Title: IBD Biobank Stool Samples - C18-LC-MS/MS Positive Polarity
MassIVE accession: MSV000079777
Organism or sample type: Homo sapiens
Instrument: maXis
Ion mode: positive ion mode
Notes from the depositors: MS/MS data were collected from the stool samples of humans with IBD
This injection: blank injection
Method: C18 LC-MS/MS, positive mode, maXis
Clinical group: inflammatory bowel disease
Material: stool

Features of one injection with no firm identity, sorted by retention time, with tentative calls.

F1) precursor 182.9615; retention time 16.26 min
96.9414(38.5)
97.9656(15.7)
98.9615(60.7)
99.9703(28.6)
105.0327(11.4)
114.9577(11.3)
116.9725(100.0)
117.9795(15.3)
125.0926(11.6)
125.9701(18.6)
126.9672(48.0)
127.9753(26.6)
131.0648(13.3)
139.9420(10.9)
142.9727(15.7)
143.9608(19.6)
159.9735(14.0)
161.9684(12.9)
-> Reads as inorganic or metal-containing ion. Confidence 0.80.

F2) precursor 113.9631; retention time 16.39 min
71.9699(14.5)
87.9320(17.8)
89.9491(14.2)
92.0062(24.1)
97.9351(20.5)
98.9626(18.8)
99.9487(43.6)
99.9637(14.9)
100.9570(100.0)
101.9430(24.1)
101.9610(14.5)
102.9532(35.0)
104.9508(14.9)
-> Reads as inorganic or metal-containing ion. Confidence 0.80.

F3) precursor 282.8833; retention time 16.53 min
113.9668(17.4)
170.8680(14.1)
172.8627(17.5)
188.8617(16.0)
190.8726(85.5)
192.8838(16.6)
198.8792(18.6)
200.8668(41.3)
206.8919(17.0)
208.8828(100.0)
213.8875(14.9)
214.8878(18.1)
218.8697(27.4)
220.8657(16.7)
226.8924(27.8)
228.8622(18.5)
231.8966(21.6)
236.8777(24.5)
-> Reads as inorganic or metal-containing ion. Confidence 0.80.

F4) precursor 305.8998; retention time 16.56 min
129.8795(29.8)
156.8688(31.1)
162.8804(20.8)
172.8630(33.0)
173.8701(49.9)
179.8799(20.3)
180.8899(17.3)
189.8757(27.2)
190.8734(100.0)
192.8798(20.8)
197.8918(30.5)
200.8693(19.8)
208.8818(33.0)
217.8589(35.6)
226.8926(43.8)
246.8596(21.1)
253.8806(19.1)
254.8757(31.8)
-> Reads as inorganic or metal-containing ion. Confidence 0.80.

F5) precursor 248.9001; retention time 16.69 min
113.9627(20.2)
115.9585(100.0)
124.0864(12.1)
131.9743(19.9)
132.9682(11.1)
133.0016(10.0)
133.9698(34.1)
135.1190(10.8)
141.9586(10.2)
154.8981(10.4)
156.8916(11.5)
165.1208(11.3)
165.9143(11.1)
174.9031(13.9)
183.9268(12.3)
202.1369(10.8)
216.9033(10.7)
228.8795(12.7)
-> Reads as inorganic or metal-containing ion. A better scan would help confirm this. Confidence 0.77.

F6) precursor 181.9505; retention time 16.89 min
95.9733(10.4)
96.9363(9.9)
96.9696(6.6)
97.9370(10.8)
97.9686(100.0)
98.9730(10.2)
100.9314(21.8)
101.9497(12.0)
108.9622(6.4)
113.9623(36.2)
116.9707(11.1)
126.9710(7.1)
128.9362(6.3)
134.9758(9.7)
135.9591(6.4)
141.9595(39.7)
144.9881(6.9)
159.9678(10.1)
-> Reads as inorganic or metal-containing ion. Confidence 0.80.
